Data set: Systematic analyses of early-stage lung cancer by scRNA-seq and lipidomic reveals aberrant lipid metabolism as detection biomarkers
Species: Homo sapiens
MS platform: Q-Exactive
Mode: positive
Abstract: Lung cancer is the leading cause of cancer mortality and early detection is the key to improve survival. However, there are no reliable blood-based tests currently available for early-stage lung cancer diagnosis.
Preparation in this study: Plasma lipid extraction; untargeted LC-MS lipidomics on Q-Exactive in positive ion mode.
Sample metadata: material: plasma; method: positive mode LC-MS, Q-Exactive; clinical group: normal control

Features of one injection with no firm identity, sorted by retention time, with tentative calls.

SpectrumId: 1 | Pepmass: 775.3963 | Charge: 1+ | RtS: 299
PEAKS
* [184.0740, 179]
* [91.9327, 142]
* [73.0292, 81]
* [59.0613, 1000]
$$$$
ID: Small ions: 73.0292 C3H5O2+, 59.0613 C2H7N2+. No formula scored well. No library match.

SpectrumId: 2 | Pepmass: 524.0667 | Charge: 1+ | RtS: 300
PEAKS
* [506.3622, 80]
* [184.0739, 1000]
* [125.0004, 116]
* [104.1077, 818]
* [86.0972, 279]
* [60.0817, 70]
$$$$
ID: Small ions: 104.1077 C5H14NO+, 86.0972 C5H12N+, 60.0817 C3H10N+. No formula scored well. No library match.

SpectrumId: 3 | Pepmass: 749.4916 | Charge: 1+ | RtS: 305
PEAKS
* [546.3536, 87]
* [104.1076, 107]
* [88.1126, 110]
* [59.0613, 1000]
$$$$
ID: Small ions: 104.1076 C5H14NO+, 88.1126 C5H14N+, 59.0613 C2H7N2+. No formula scored well. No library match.

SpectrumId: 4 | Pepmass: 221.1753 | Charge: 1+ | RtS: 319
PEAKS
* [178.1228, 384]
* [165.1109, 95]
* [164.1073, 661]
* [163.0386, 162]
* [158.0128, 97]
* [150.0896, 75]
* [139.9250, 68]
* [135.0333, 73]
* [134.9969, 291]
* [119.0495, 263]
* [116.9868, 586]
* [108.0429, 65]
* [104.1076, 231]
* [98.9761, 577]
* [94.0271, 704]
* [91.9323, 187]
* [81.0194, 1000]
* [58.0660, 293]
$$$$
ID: Small ions: 58.0660 C3H8N+. Candidate ion formulas, none certain: C12H21N4+, score 0.08. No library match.

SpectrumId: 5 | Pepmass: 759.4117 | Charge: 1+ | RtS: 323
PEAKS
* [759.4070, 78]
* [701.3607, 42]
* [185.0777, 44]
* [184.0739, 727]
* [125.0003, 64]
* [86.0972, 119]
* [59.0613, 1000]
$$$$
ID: Small ions: 86.0972 C5H12N+, 59.0613 C2H7N2+. No formula scored well. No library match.

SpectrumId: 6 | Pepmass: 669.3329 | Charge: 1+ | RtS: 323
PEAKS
* [669.3338, 972] <C34H55O9P2+ (precursor)>
* [614.2707, 123]
* [613.2715, 412] <C30H47O9P2+>
* [557.2068, 184] <C26H39O9P2+>
* [369.1832, 659] <C19H30O5P+>
* [314.1222, 124]
* [313.1203, 550] <C15H22O5P+>
* [283.1109, 222]
* [245.0941, 140] <C11H18O4P+>
* [227.0472, 207] <C10H12O4P+>
* [189.0316, 316] <C7H10O4P+>
* [181.0265, 1000] <C5H10O5P+>
* [147.1172, 129] <C11H15+>
* [91.9283, 85]
* [88.1126, 74]
* [83.0499, 750] <C5H7O+>
* [59.0613, 326]
* [57.0707, 137] <C4H9+>
$$$$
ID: Likely formula C34H54O9P2 ([M+H]+, ion C34H55O9P2+). A better scan would help confirm this.
Chance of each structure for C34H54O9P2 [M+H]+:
  COP(=O)(OCC1(CO)COP(=O)(Oc2ccc(C(C)(C)C)cc2C(C)(C)C)OC1)Oc1ccc(C(C)(C)C)cc1C(C)(C)C (in silico), p=14%
  other, p=86%

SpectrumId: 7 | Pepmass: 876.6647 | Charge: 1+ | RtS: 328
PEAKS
* [876.6683, 606] <C44H94NO15+ (precursor)>
* [594.5632, 73]
* [315.9748, 63]
* [309.6886, 62]
* [221.1383, 63] <C10H21O5+>
* [215.0249, 68]
* [177.1133, 144] <C8H17O4+>
* [133.0863, 526] <C6H13O3+>
* [97.1018, 65] <C7H13+>
* [95.0481, 65]
* [91.9303, 193]
* [89.0605, 1000] <C4H9O2+>
* [88.1127, 68]
* [87.0450, 116] <C4H7O2+>
* [87.0065, 61]
* [85.1018, 114] <C6H13+>
* [73.0290, 100] <C3H5O2+>
* [71.0863, 238] <C5H11+>
$$$$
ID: Tentatively CCCCCCCCCCCCCCCCOCCOCCOCCOCCOCCOCCOCCOCCOCCOCCOCCOCCOCCOCCO or a related isomer (C44H90O15, [M+NH4]+). Class: Organooxygen compounds.
Chance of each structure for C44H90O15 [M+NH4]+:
  CCCCCCCCCCCCCCCCOCCOCCOCCOCCOCCOCCOCCOCCOCCOCCOCCOCCOCCOCCO, p=57%
  other, p=43%

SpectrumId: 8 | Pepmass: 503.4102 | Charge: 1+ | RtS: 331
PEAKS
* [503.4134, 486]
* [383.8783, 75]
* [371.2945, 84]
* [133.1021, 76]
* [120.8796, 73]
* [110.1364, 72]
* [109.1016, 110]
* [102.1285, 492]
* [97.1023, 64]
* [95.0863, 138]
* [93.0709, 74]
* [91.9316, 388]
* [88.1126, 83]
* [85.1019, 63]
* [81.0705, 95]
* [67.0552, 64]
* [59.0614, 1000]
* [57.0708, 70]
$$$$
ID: Small ions: 133.1021 C10H13+, 102.1285 C6H16N+, 97.1023 C7H13+, 95.0863 C7H11+, 93.0709 C7H9+, 88.1126 C5H14N+, 85.1019 C6H13+, 81.0705 C6H9+, 67.0552 C5H7+, 59.0614 C2H7N2+, 57.0708 C4H9+. No formula scored well. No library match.

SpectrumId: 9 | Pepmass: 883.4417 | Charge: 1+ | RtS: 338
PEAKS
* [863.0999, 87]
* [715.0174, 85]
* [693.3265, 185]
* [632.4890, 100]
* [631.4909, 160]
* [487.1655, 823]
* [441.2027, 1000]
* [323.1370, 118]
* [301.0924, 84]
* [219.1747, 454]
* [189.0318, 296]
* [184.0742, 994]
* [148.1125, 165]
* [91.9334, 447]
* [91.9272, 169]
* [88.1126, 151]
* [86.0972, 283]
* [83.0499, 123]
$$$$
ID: Small ions: 88.1126 C5H14N+, 86.0972 C5H12N+. No formula scored well. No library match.

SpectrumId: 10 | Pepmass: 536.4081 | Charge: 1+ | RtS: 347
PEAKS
* [536.4084, 426] <C28H59NO6P+ (precursor)>
* [501.3947, 78]
* [184.0735, 300] <C5H15NO4P+>
* [133.1018, 56] <C10H13+>
* [114.9081, 56]
* [104.1077, 1000] <C5H14NO+>
* [102.1288, 59] <C6H16N+>
* [88.1128, 747] <C5H14N+>
* [86.0974, 112] <C5H12N+>
* [81.0708, 68] <C6H9+>
* [60.0817, 56] <C3H10N+>
* [59.0614, 658]
* [57.0706, 60] <C4H9+>
$$$$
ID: Tentative composition C28H59NO6P+. The call may need more than this one scan.

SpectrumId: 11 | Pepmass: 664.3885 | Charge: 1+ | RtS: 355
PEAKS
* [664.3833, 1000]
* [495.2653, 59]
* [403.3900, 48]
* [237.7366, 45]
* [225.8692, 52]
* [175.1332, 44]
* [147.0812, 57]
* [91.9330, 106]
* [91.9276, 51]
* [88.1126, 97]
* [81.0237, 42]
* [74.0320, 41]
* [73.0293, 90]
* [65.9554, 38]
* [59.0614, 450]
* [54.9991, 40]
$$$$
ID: Small ions: 88.1126 C5H14N+, 73.0293 C3H5O2+, 59.0614 C2H7N2+. No formula scored well. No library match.

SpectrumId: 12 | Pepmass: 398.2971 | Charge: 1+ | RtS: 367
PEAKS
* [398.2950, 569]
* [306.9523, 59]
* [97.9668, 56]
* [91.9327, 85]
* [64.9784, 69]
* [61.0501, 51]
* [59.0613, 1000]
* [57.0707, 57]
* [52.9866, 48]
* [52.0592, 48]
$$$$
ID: Small ions: 59.0613 C2H7N2+, 57.0707 C4H9+. No formula scored well. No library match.

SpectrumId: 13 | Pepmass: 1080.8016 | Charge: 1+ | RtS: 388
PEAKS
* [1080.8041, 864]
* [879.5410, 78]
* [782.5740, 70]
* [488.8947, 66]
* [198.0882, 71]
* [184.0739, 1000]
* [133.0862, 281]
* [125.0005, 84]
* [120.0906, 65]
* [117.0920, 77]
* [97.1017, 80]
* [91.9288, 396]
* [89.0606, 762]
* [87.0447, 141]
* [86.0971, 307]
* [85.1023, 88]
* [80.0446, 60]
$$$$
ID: Small ions: 97.1017 C7H13+, 89.0606 C4H9O2+, 87.0447 C4H7O2+, 86.0971 C5H12N+, 85.1023 C6H13+. No formula scored well. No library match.

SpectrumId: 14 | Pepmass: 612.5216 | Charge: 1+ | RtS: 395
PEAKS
* [578.4861, 137]
* [577.4836, 617] <C36H65O5+>
* [559.4759, 309] <C36H63O4+>
* [435.3472, 165]
* [375.3629, 161] <C26H47O+>
* [203.1284, 223] <C10H19O4+>
* [139.1123, 381] <C9H15O+>
* [121.1018, 453] <C9H13+>
* [109.1017, 218] <C8H13+>
* [97.1019, 279] <C7H13+>
* [95.0862, 393] <C7H11+>
* [93.0706, 208] <C7H9+>
* [91.9302, 186]
* [83.0864, 261] <C6H11+>
* [81.0708, 506] <C6H9+>
* [69.0708, 391] <C5H9+>
* [67.0551, 296] <C5H7+>
* [59.0613, 1000]
$$$$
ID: Tentative composition C36H70NO6+.

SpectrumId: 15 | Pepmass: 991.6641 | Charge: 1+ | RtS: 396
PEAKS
* [954.5541, 69]
* [933.4312, 55]
* [735.4867, 52]
* [700.5233, 156]
* [699.5176, 413]
* [185.0768, 68]
* [184.0739, 1000] <C5H15NO4P+>
* [146.9822, 122]
* [125.0003, 197]
* [91.9302, 96]
* [89.0604, 58]
* [86.0972, 377] <C5H12N+>
$$$$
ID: A weak lead: LPC 16:0, C24H50NO7P, [2M+H]+. Another ion of the same compound would help confirm this.

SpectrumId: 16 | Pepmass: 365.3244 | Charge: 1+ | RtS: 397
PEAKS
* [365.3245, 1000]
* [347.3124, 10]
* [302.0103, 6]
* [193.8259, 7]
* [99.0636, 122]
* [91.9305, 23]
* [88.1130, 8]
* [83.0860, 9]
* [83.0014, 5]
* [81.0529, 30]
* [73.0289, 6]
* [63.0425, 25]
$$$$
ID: Small ions: 88.1130 C5H14N+, 83.0860 C6H11+. No formula scored well. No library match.

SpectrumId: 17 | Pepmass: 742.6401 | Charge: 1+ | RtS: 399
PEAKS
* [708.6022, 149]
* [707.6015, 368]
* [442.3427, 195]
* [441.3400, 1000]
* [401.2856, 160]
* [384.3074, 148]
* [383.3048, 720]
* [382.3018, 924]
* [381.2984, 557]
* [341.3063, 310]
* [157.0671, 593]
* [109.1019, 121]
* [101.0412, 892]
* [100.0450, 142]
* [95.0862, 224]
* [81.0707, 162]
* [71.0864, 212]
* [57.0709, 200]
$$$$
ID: Small ions: 109.1019 C8H13+, 95.0862 C7H11+, 81.0707 C6H9+, 71.0864 C5H11+, 57.0709 C4H9+. No formula scored well. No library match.

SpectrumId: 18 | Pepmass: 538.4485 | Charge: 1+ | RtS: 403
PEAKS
* [521.4223, 1000] <C32H57O5+>
* [504.4135, 268]
* [503.4105, 755] <C32H55O4+>
* [391.3582, 383] <C26H47O2+>
* [129.0549, 292] <C6H9O3+>
* [121.1014, 294] <C9H13+>
* [111.0446, 450] <C6H7O2+>
* [109.1020, 414] <C8H13+>
* [107.0861, 299] <C8H11+>
* [101.0606, 537] <C5H9O2+>
* [97.1017, 446] <C7H13+>
* [95.0862, 554] <C7H11+>
* [93.0704, 330] <C7H9+>
* [91.9311, 309]
* [83.0864, 511] <C6H11+>
* [81.0707, 723] <C6H9+>
* [69.0708, 618] <C5H9+>
* [67.0552, 641] <C5H7+>
$$$$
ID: Likely formula C32H56O5 ([M+NH4]+, ion C32H60NO5+). A better scan would help confirm this.

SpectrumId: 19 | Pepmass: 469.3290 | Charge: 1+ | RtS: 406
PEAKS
* [469.3311, 1000] <C28H46NaO4+ (precursor)>
* [437.6546, 37]
* [428.2907, 31]
* [329.1727, 64] <C18H26NaO4+>
* [199.1913, 31]
* [161.0296, 48]
* [147.0653, 71] <C6H11O4+>
* [129.0551, 177] <C6H9O3+>
* [111.0449, 157] <C6H7O2+>
* [101.0603, 140] <C5H9O2+>
* [91.9318, 55]
* [85.1020, 230] <C6H13+>
* [83.0863, 36] <C6H11+>
* [81.0707, 117] <C6H9+>
* [71.0862, 185] <C5H11+>
* [69.0709, 30] <C5H9+>
* [57.0708, 254] <C4H9+>
* [50.9648, 31]
$$$$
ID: Tentative composition C28H46NaO4+. Another ion of the same compound would help confirm this.

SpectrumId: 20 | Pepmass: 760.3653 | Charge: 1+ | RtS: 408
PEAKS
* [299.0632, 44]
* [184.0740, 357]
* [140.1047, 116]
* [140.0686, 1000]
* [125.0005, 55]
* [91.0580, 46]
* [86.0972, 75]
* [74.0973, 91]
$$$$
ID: Small ions: 86.0972 C5H12N+, 74.0973 C4H12N+. No formula scored well. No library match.

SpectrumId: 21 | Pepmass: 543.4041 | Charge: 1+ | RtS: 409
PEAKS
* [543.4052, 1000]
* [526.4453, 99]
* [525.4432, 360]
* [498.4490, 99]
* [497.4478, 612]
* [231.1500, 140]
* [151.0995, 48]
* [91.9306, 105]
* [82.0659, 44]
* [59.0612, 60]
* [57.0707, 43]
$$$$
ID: Tentative composition C32H56NaO5+. Another ion of the same compound would help confirm this.

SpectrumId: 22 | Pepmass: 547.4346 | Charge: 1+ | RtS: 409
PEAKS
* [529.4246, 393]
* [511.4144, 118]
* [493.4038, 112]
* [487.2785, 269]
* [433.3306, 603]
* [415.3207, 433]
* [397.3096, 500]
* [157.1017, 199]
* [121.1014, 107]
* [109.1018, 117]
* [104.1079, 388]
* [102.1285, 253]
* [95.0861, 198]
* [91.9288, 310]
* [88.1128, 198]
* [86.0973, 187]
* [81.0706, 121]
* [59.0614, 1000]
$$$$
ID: Mass differences fit H2O to 529.4246, 2 H2O to 511.4144, 3 H2O to 493.4038. Small ions: 109.1018 C8H13+, 104.1079 C5H14NO+, 102.1285 C6H16N+, 95.0861 C7H11+, 88.1128 C5H14N+, 86.0973 C5H12N+, 81.0706 C6H9+, 59.0614 C2H7N2+. No formula scored well. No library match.

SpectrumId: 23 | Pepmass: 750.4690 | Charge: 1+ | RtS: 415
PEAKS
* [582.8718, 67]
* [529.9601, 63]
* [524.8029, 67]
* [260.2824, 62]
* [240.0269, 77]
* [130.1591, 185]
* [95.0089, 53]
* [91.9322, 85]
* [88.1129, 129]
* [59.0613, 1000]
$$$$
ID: Small ions: 130.1591 C8H20N+, 88.1129 C5H14N+, 59.0613 C2H7N2+. No formula scored well. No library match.

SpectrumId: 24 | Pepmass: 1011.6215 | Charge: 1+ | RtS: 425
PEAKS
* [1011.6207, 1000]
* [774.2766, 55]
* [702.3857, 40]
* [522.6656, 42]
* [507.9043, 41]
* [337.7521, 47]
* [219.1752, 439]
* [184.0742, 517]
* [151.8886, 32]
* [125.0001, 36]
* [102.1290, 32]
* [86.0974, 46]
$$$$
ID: Small ions: 102.1290 C6H16N+, 86.0974 C5H12N+. No formula scored well. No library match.

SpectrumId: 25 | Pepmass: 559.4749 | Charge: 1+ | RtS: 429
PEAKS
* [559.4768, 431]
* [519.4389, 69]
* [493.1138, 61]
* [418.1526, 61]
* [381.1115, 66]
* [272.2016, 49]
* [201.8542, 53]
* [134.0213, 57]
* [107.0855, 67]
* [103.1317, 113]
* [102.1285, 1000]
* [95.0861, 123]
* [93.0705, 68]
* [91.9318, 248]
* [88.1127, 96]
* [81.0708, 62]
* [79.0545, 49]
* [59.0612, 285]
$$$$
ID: Small ions: 102.1285 C6H16N+, 95.0861 C7H11+, 93.0705 C7H9+, 88.1127 C5H14N+, 81.0708 C6H9+, 59.0612 C2H7N2+. No formula scored well. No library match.
